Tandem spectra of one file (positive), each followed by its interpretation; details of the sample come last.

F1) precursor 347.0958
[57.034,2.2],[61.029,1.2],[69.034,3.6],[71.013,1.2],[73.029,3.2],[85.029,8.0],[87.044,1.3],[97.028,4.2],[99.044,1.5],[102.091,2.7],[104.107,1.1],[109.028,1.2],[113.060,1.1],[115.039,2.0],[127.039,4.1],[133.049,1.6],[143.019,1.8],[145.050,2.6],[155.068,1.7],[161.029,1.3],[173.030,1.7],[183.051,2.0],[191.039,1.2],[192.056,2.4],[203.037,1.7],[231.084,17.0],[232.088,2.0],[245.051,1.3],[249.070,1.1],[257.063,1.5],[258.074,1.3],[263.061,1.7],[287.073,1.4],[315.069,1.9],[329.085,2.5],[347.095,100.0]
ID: Likely formula C12H20O10 ([M+Na]+, ion C12H20NaO10+). RT = 0.3 min.
Fragment ions: 57.034 = C3H5O+ | 61.029 = C2H5O2+ | 69.034 = C4H5O+ | 71.013 = C3H3O2+ | 73.029 = C3H5O2+ | 85.029 = C4H5O2+ | 87.044 = C4H7O2+ | 97.028 = C5H5O2+ | 99.044 = C5H7O2+ | 109.028 = C6H5O2+ | 113.060 = C6H9O2+ | 115.039 = C5H7O3+ | 127.039 = C6H7O3+ | 133.049 = C5H9O4+ | 143.019 = C2H7O7+ | 145.050 = C6H9O4+ | 155.068 = C6H12NaO3+ | 173.030 = C3H9O8+ | 183.051 = C5H11O7+ | 231.084 = C8H16NaO6+ | 245.051 = C6H13O10+ | 257.063 = C9H14NaO7+ loss of C3H6O3 | 287.073 = C10H16NaO8+ loss of C2H4O2 | 315.069 = C11H16NaO9+ loss of CH4O | 329.085 = C12H18NaO9+ loss of H2O | 347.095 = precursor

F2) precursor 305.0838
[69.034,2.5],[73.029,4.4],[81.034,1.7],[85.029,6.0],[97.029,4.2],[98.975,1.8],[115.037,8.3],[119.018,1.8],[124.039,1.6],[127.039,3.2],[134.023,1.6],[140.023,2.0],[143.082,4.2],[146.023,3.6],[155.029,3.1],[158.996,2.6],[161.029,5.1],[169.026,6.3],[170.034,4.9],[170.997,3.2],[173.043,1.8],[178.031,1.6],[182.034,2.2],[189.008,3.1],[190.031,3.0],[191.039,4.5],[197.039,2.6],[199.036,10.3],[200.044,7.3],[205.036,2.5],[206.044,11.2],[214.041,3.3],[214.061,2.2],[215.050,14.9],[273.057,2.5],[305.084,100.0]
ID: Best ion formula, uncertain: C10H18NaO9+. A better scan would help confirm this. RT = 0.3 min

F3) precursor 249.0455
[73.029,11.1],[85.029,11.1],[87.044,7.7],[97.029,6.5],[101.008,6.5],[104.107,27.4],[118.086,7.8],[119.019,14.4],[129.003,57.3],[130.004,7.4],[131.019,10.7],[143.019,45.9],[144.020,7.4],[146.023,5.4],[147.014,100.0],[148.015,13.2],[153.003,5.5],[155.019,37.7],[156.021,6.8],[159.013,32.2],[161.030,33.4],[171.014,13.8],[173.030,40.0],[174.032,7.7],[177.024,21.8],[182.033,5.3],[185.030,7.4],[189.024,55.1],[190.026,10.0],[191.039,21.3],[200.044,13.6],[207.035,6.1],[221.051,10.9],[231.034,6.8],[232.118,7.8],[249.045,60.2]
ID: Losses from the precursor: CO to 221.051, C2H4O2 to 189.024. RT = 0.3 min

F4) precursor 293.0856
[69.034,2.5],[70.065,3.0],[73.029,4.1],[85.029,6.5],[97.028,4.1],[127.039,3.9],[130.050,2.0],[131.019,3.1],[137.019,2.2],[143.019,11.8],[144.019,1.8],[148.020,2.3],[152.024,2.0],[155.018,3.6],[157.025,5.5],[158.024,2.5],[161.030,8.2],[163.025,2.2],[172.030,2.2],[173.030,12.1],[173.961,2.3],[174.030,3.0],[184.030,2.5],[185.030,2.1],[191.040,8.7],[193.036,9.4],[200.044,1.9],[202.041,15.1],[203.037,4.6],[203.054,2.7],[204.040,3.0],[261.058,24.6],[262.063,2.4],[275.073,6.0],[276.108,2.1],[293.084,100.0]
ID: Low-mass fragments fit 130.050 C5H8NO3+, 85.029 C4H5O2+, 73.029 C3H5O2+, 70.065 C4H8N+, 69.034 C4H5O+. RT = 0.3 min

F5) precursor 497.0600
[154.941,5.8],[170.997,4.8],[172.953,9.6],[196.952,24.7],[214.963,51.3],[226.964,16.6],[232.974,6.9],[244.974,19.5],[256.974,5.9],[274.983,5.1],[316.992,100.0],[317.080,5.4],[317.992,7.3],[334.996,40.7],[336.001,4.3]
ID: Likely inorganic or metal-containing ion. RT = 0.3 min

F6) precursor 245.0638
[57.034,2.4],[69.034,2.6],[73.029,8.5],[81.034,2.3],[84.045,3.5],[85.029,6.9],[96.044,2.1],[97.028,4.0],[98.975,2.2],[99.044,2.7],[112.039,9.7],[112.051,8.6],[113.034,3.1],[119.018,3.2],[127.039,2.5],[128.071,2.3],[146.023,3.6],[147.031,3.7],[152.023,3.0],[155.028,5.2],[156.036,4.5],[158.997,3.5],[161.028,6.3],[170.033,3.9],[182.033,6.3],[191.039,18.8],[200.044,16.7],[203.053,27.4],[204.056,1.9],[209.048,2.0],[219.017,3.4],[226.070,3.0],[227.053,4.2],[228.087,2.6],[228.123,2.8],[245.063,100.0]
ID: Best ion formula, uncertain: C8H14NaO7+. A better scan would help confirm this. RT = 0.3 min

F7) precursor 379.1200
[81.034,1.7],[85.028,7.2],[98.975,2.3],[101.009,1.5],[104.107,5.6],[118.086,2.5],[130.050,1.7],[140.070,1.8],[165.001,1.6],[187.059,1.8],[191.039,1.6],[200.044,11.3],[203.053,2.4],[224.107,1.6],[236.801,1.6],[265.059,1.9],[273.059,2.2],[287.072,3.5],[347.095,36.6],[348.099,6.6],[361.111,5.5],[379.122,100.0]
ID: Likely formula C13H24O11 ([M+Na]+, ion C13H24NaO11+). RT = 0.3 min.
Possible structures for C13H24O11 [M+Na]+ (probability): COC1(CO)OC(COC2(CO)OC(CO)C(O)C2O)C(O)C1O, p=0.06 | COC1OC(COC2OC(CO)C(O)C(O)C2O)C(O)C(O)C1O, p=0.05 | COC1OC(CO)C(O)C(OC2OC(CO)C(O)C(O)C2O)C1O, p=0.04 | other, p=0.85
Fragment ions: 81.034 = C5H5O+ | 85.028 = C4H5O2+ | 165.001 = C2H6NaO7+ | 187.059 = C6H12NaO5+ | 203.053 = C6H12NaO6+ | 273.059 = C9H14NaO8+ | 347.095 = C12H20NaO10+ loss of CH4O | 361.111 = C13H22NaO10+ loss of H2O | 379.122 = precursor

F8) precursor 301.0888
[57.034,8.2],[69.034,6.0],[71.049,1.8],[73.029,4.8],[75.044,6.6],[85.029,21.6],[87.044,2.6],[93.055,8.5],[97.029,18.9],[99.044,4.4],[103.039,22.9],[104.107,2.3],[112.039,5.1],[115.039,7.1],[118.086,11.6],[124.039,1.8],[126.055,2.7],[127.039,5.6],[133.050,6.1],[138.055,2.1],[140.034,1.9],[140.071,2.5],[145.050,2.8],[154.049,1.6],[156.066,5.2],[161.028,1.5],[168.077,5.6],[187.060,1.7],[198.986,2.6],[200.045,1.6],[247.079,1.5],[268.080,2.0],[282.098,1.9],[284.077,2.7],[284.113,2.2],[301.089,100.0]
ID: Best ion formula, uncertain: C11H18NaO8+. A better scan would help confirm this. RT = 0.3 min.
Fragment ions: 57.034 = C3H5O+ | 69.034 = C4H5O+ | 71.049 = C4H7O+ | 73.029 = C3H5O2+ | 75.044 = C3H7O2+ | 85.029 = C4H5O2+ | 87.044 = C4H7O2+ | 93.055 = C3H9O3+ | 97.029 = C5H5O2+ | 99.044 = C5H7O2+ | 103.039 = C4H7O3+ | 115.039 = C5H7O3+ | 127.039 = C6H7O3+ | 133.050 = C5H9O4+ | 145.050 = C6H9O4+ | 187.060 = C8H11O5+ | 198.986 = C5H4NaO7+ | 247.079 = C8H16NaO7+ loss of C3H2O | 301.089 = precursor

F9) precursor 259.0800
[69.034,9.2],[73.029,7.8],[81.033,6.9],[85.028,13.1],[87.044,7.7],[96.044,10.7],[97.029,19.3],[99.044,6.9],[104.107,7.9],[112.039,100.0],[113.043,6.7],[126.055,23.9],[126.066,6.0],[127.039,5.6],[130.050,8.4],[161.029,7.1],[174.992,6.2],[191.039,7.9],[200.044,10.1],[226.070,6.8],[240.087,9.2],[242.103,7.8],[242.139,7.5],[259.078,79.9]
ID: Candidate ion formulas, none certain: C10H12N4NaO3+ (score 0.09, explains 71%). Low-mass fragments fit 130.050 C5H8NO3+, 126.066 C5H8N3O+, 112.039 C5H6NO2+, 87.044 C4H7O2+, 85.028 C4H5O2+, 73.029 C3H5O2+, 69.034 C4H5O+. RT = 0.3 min

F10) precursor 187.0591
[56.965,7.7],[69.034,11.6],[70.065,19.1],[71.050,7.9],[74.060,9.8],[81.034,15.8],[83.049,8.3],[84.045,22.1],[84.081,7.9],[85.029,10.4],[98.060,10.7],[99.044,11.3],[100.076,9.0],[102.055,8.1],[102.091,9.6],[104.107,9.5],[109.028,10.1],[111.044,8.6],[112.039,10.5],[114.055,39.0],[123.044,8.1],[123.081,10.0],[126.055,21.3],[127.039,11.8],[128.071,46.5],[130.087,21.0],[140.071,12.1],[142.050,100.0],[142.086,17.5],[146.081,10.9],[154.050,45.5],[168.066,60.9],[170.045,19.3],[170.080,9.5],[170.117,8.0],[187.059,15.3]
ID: Losses from the precursor: C2H4O2 to 127.039. Low-mass fragments fit 142.050 C6H8NO3+, 114.055 C5H8NO2+, 112.039 C5H6NO2+, 111.044 C6H7O2+, 85.029 C4H5O2+, 84.045 C4H6NO+, 81.034 C5H5O+, 71.050 C4H7O+, 69.034 C4H5O+. Commonly read as 84.045 (glutamate or glutamine fragment), though other structures fit. RT = 0.3 min

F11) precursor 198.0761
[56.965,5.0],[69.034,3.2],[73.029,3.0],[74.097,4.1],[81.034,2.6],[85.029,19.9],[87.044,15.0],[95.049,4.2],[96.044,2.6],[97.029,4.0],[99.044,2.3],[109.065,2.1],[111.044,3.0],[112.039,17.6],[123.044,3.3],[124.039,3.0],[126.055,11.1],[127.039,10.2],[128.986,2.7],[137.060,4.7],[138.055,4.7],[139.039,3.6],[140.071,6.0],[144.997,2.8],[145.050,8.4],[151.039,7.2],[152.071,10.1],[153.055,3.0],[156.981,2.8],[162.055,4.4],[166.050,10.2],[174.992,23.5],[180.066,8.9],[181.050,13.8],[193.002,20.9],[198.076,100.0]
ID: Probably not a sample metabolite as such: calcium adduct ion, CaC3H16N3O4+. RT = 0.3 min

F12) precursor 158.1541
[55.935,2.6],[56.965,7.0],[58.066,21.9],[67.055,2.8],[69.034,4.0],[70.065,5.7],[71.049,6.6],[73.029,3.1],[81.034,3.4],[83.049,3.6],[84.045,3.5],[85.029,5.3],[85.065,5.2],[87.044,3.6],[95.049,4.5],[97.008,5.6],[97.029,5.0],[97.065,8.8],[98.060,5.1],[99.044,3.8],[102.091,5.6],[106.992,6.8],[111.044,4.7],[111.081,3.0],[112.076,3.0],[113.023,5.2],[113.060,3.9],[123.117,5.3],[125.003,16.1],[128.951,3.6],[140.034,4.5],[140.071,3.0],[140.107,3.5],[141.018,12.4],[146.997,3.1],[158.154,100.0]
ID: Likely formula C9H19NO ([M+H]+, ion C9H20NO+). RT = 0.3 min

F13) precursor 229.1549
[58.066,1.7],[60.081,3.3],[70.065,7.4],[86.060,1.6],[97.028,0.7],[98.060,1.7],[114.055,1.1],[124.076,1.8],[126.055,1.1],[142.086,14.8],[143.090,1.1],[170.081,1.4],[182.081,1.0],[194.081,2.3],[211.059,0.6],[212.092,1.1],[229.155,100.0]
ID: [M]+ of C11H21N2O3, probably Tmap, CC(C(=O)N1CCCC1C(=O)[O-])[N+](C)(C)C. RT = 0.4 min.
Possible structures for C11H20N2O3 [M]+ (probability): Tmap, CC(C(=O)N1CCCC1C(=O)[O-])[N+](C)(C)C, p=0.79 | other, p=0.21
Fragment ions: 58.066 = C3H8N+ | 60.081 = C3H10N+ protonated trimethylamine | 70.065 = C4H8N+ pyrrolinium (proline/pyrrolidine immonium) | 86.060 = C4H8NO+ | 97.028 = C5H5O2+ | 98.060 = C5H8NO+ | 114.055 = C5H8NO2+ | 124.076 = C7H10NO+ | 126.055 = C6H8NO2+ | 142.086 = C7H12NO2+ loss of C4H9NO | 170.081 = C8H12NO3+ loss of C3H9N | 229.155 = precursor

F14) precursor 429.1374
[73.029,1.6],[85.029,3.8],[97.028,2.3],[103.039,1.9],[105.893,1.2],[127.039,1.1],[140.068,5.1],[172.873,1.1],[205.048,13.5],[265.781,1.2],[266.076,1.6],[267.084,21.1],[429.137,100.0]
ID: [M+Na]+ of C17H26O11; a weak lead is COc1cc(C(O)C(O)CO)cc(OC)c1OC1OC(CO)C(O)C(O)C1O or something close to it. RT = 0.4 min.
Possible structures for C17H26O11 [M+Na]+ (probability): COc1cc(C(O)C(O)CO)cc(OC)c1OC1OC(CO)C(O)C(O)C1O, p=0.65 | other, p=0.35
Fragment ions: 73.029 = C3H5O2+ | 85.029 = C4H5O2+ | 97.028 = C5H5O2+ | 103.039 = C4H7O3+ | 127.039 = C6H7O3+ | 205.048 = C9H10NaO4+ | 267.084 = C11H16NaO6+ | 429.137 = precursor

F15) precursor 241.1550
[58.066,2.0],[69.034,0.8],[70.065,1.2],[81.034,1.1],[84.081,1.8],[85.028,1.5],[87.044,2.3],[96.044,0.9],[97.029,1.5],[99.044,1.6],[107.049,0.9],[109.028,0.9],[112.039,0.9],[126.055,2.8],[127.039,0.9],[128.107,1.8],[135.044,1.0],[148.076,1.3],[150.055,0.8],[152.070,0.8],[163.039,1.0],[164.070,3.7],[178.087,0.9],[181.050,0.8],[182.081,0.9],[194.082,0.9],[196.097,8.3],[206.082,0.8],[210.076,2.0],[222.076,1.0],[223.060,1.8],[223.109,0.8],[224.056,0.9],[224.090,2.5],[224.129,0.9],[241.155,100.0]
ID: Best ion formula, uncertain: C12H21N2O3+. RT = 0.4 min.
Fragment ions: 58.066 = C3H8N+ | 69.034 = C4H5O+ | 70.065 = C4H8N+ | 81.034 = C5H5O+ | 84.081 = C5H10N+ | 85.028 = C4H5O2+ | 87.044 = C4H7O2+ | 96.044 = C5H6NO+ | 97.029 = C5H5O2+ | 99.044 = C5H7O2+ | 107.049 = C7H7O+ | 109.028 = C6H5O2+ | 112.039 = C5H6NO2+ | 126.055 = C6H8NO2+ | 127.039 = C6H7O3+ | 128.107 = C7H14NO+ | 148.076 = C9H10NO+ loss of C3H11NO2 | 152.070 = C8H10NO2+ loss of C4H11NO | 164.070 = C9H10NO2+ loss of C3H11NO | 178.087 = C10H12NO2+ loss of C2H9NO | 182.081 = C9H12NO3+ loss of C3H9N | 196.097 = C10H14NO3+ loss of C2H7N | 224.129 = C12H18NO3+ loss of NH3 | 241.155 = precursor

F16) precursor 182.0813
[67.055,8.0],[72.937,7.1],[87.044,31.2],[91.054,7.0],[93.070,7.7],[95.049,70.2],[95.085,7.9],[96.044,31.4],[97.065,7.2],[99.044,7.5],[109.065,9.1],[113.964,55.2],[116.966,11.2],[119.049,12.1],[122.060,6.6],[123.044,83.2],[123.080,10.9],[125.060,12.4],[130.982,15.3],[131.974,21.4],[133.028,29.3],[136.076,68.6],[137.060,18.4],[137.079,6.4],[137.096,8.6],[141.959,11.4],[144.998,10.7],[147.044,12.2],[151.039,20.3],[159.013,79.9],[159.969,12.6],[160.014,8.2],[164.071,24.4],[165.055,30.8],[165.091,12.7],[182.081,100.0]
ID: Likely formula C9H11NO3 ([M+H]+, ion C9H12NO3+). RT = 0.4 min.
Possible structures for C9H11NO3 [M+H]+ (probability): Tyrosine, NC(Cc1ccc(O)cc1)C(=O)O, p=0.07 | o-Tyrosine, NC(Cc1ccccc1O)C(=O)O, p=0.05 | 3-Amino-3-(4-hydroxyphenyl)propionic acid, NC(CC(=O)O)c1ccc(O)cc1, p=0.04 | other, p=0.84
Fragment ions: 67.055 = C5H7+ | 87.044 = C4H7O2+ loss of C5H5NO | 91.054 = C7H7+ loss of C2H5NO3 | 93.070 = C7H9+ loss of C2H3NO3 | 95.049 = C6H7O+ loss of C3H5NO2 | 95.085 = C7H11+ loss of C2HNO3 | 96.044 = C5H6NO+ loss of C4H6O2 | 97.065 = C6H9O+ loss of C3H3NO2 | 99.044 = C5H7O2+ loss of C4H5NO | 109.065 = C7H9O+ loss of C2H3NO2 | 119.049 = C8H7O+ loss of CH5NO2 | 122.060 = C7H8NO+ loss of C2H4O2 | 123.044 = C7H7O2+ loss of C2H5NO | 123.080 = C8H11O+ loss of CHNO2 | 125.060 = C7H9O2+ loss of C2H3NO | 133.028 = C8H5O2+ loss of CH7NO | 136.076 = C8H10NO+ loss of CH2O2 | 137.060 = C8H9O2+ loss of CH3NO | 147.044 = C9H7O2+ loss of H2O + NH3 | 151.039 = C8H7O3+ loss of CH5N | 164.071 = C9H10NO2+ loss of H2O | 165.055 = C9H9O3+ loss of NH3 | 182.081 = precursor

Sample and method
Species: Homo sapiens
Instrument: Q Exactive
Time: day 5
Method: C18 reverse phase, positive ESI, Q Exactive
Material: arm skin swab
Extract: ethanol-water (9:1)
MassIVE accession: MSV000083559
